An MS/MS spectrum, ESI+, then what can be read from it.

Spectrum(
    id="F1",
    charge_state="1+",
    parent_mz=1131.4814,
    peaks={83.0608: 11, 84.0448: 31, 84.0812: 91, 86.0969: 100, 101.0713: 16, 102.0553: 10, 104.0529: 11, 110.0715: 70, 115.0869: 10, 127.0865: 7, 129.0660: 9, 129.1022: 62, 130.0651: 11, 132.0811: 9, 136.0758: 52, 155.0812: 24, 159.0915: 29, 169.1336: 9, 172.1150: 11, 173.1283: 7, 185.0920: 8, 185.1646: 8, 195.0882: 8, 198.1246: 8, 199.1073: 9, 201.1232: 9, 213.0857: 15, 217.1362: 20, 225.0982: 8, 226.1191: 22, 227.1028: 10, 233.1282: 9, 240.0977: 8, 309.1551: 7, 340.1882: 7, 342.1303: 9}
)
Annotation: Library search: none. Formula: undetermined. Small ions: 169.1336 C9H17N2O+, 129.0660 C5H9N2O2+, 127.0865 C6H11N2O+, 115.0869 C5H11N2O+, 110.0715 C5H8N3+, 102.0553 C4H8NO2+, 101.0713 C4H9N2O+, 86.0969 C5H12N+, 84.0812 C5H10N+, 84.0448 C4H6NO+, 83.0608 C4H7N2+. RT 701 s.

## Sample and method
Instrument: Q Exactive HF
Run type: blank
Title: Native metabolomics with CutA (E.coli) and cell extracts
